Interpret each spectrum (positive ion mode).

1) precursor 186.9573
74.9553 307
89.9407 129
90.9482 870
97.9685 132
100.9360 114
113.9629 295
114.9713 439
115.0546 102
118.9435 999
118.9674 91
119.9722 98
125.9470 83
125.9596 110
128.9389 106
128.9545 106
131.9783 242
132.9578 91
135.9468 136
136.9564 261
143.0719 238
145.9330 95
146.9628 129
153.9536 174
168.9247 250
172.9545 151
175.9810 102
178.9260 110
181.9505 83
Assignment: Likely inorganic or metal-containing ion. A better scan would help confirm this. Confidence 0.77. It comes off at 1.4 min.

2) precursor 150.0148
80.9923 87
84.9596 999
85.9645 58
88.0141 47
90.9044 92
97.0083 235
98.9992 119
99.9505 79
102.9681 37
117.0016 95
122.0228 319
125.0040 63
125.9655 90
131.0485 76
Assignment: Likely inorganic or metal-containing ion. Confidence 0.80. It comes off at 1.5 min.

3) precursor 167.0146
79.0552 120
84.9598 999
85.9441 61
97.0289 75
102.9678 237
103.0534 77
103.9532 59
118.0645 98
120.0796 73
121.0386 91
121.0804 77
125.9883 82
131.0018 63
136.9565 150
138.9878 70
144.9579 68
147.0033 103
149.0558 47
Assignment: Likely inorganic or metal-containing ion. A better scan would help confirm this. Confidence 0.70. It comes off at 1.5 min.

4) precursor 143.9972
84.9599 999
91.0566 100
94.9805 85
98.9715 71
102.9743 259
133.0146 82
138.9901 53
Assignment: Likely inorganic or metal-containing ion. Confidence 0.80. It comes off at 1.5 min.

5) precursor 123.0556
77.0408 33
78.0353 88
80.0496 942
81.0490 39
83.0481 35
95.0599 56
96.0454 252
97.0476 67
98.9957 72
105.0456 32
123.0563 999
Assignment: [M+H]+ of C6H6N2O, probably Nicotinamide, NC(=O)c1cccnc1. Likely class: Pyridines and derivatives. Confidence 0.89. It comes off at 1.7 min.
Annotated peaks: 78.0353 C5H4N+ (CH3NO lost) | 80.0496 C5H6N+ (HNCO lost) | 95.0599 C5H7N2+ (CO lost) | 96.0454 C5H6NO+ (HCN lost) | 123.0563 C6H7N2O+ (precursor)
Possible structures for C6H6N2O [M+H]+ (probability): 89% Nicotinamide, NC(=O)c1cccnc1 | 11% other

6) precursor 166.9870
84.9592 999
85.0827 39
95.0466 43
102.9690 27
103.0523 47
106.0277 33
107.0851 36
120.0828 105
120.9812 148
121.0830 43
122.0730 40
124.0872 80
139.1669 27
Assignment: Likely inorganic or metal-containing ion. Confidence 0.80. It comes off at 1.8 min.

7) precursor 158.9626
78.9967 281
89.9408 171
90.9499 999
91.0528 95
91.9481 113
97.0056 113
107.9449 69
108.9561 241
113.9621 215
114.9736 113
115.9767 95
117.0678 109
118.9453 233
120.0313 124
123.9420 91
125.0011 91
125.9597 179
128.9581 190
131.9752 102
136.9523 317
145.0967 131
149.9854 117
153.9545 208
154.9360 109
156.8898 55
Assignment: Likely inorganic or metal-containing ion. A better scan would help confirm this. Confidence 0.78. It comes off at 1.8 min.

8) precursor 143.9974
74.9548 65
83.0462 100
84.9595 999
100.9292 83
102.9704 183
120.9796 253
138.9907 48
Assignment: Likely calcium adduct ion: CaC4H5N2Na+. Confidence 0.80. It comes off at 2.0 min.

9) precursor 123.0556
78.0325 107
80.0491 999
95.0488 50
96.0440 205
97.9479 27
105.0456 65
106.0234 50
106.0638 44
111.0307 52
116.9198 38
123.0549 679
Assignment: [M+H]+ of C6H6N2O, probably Nicotinamide, NC(=O)c1cccnc1. Likely class: Pyridines and derivatives. Confidence 0.89. It comes off at 2.1 min.
Annotated peaks: 80.0491 C5H6N+ (HNCO lost) | 96.0440 C5H6NO+ (HCN lost) | 105.0456 C6H5N2+ (H2O lost) | 123.0549 C6H7N2O+ (precursor)
Possible structures for C6H6N2O [M+H]+ (probability): 89% Nicotinamide, NC(=O)c1cccnc1 | 11% other

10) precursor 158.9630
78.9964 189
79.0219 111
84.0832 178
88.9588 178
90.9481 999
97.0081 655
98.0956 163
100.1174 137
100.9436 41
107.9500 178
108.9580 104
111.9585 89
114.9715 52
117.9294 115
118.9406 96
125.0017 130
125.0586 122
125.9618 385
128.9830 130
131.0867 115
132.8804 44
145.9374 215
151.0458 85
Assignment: Likely inorganic or metal-containing ion. A better scan would help confirm this. Confidence 0.76. It comes off at 2.2 min.

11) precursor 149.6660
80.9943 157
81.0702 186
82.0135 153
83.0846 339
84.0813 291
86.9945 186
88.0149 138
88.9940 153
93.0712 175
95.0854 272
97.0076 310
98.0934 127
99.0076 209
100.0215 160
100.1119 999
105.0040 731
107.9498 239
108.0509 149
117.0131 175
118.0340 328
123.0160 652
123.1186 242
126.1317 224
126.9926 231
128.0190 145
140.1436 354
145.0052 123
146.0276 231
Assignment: No formula scored well. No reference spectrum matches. It comes off at 2.2 min.

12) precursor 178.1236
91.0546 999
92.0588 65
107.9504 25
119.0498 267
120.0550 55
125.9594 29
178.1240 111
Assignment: Composition C11H16NO+; not identified further. A better scan would help confirm this. Confidence 0.95. It comes off at 2.2 min.
Annotated peaks: 91.0546 C7H7+ (C4H9NO lost) | 119.0498 C8H7O+ (C3H9N lost) | 178.1240 C11H16NO+ (precursor)
Possible structures for C11H16NO [M]+ (probability): 16% (2-formylphenyl)methyl-trimethylazanium, C[N+](C)(C)Cc1ccccc1C=O | 14% trimethyl(phenacyl)azanium, C[N+](C)(C)CC(=O)c1ccccc1 | 9% trimethyl-(4-methylbenzoyl)azanium, Cc1ccc(C(=O)[N+](C)(C)C)cc1 | 61% other

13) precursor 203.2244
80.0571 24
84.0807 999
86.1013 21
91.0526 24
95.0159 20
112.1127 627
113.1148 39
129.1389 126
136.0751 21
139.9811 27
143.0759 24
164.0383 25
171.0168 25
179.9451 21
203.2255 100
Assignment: [M+H]+ of C10H26N4; probably Spermine, NCCCNCCCCNCCCN or a near isomer. Likely class: Organonitrogen compounds. Confidence 0.86. It comes off at 2.2 min.
Annotated peaks: 84.0807 C5H10N+ (C5H17N3 lost) | 129.1389 C7H17N2+ (C3H10N2 lost) | 203.2255 C10H27N4+ (precursor)
Possible structures for C10H26N4 [M+H]+ (probability): 50% Spermine, NCCCNCCCCNCCCN | 50% other

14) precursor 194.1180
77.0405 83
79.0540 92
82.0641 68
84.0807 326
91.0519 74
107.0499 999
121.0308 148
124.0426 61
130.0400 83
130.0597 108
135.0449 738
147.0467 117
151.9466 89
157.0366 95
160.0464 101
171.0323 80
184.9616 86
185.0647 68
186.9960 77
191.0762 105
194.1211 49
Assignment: C11H16NO2+; most likely C11H15NO2 as [M+H]+. No structure assigned. Confidence 0.80. It comes off at 2.2 min.
Annotated peaks: 79.0540 C6H7+ (C5H9NO2 lost) | 82.0641 C5H8N+ (C6H8O2 lost) | 84.0807 C5H10N+ (C6H6O2 lost) | 107.0499 C7H7O+ (C4H9NO lost) | 135.0449 C8H7O2+ (C3H9N lost)

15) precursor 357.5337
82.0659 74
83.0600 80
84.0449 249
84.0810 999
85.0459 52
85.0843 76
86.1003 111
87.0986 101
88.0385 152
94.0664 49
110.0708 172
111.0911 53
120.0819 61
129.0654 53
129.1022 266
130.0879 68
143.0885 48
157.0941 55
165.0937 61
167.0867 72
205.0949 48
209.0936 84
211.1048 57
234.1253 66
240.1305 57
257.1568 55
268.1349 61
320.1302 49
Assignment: Fragments with one fitting formula: 130.0879 C6H12NO2+, 120.0819 C8H10N+, 88.0385 C3H6NO2+, 84.0810 C5H10N+, 84.0449 C4H6NO+, 82.0659 C5H8N+. Commonly read as 84.0810 (lysine or pipecolate immonium), 84.0449 (glutamate or glutamine fragment), though other structures fit. No formula scored well. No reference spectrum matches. It comes off at 2.2 min.

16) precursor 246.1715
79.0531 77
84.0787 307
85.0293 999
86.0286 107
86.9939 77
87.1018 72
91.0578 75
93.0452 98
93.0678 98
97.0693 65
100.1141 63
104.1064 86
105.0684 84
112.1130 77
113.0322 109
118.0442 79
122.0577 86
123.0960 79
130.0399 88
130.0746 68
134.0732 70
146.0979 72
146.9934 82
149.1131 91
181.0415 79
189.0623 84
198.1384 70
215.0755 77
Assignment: Ion formula probably C12H24NO4+. Confidence 0.54. It comes off at 2.3 min.
Annotated peaks: 79.0531 C6H7+ (C6H17NO4 lost) | 85.0293 C4H5O2+ (C8H19NO2 lost) | 104.1064 C5H14NO+ (C7H10O3 lost) | 112.1130 C7H14N+ (C5H10O4 lost) | 146.0979 C10H12N+ (C2H12O4 lost)

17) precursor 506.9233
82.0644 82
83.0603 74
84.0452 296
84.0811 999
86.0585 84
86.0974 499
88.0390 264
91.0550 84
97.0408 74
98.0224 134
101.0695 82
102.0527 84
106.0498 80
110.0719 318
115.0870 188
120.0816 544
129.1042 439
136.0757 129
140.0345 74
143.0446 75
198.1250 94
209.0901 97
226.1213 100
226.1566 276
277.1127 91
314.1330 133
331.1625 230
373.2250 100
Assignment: Fragments with one fitting formula: 143.0446 C5H7N2O3+, 140.0345 C6H6NO3+, 120.0816 C8H10N+, 115.0870 C5H11N2O+, 106.0498 C3H8NO3+, 97.0408 C4H5N2O+, 91.0550 C7H7+, 88.0390 C3H6NO2+, 86.0974 C5H12N+, 84.0811 C5H10N+, 84.0452 C4H6NO+, 83.0603 C4H7N2+. Commonly read as 120.0816 (phenylalanine immonium), 86.0974 (leucine or isoleucine immonium), 84.0811 (lysine or pipecolate immonium), though other structures fit. No formula scored well. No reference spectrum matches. It comes off at 2.3 min.

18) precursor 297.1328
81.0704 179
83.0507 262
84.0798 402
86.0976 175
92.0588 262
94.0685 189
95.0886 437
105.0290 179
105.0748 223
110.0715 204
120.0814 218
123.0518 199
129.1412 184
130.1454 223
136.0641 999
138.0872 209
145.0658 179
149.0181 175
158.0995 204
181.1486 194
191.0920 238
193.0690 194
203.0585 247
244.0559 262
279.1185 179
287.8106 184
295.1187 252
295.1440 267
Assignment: Fragments with one fitting formula: 120.0814 C8H10N+, 86.0976 C5H12N+, 84.0798 C5H10N+, 83.0507 C5H7O+, 81.0704 C6H9+. Commonly read as 120.0814 (phenylalanine immonium), 86.0976 (leucine or isoleucine immonium), 84.0798 (lysine or pipecolate immonium), though other structures fit. No formula scored well. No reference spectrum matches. It comes off at 2.3 min.

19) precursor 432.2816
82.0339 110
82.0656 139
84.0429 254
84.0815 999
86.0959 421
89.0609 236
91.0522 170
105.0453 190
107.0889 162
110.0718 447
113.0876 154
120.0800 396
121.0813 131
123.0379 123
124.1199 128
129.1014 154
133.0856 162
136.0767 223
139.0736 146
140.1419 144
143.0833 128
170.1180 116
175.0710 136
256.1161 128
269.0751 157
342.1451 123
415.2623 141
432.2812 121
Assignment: Fragments with one fitting formula: 89.0609 C4H9O2+, 86.0959 C5H12N+, 84.0815 C5H10N+, 82.0656 C5H8N+. Commonly read as 89.0609 (polyethylene glycol unit), 86.0959 (leucine or isoleucine immonium), 84.0815 (lysine or pipecolate immonium), though other structures fit. No formula scored well. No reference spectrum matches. It comes off at 2.3 min.

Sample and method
Organism: Mus musculus
Instrument: maXis
Study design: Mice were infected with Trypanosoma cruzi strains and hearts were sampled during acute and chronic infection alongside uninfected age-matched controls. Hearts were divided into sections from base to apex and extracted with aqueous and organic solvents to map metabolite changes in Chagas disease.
Sample: health: uninfected control; material: heart tissue
Data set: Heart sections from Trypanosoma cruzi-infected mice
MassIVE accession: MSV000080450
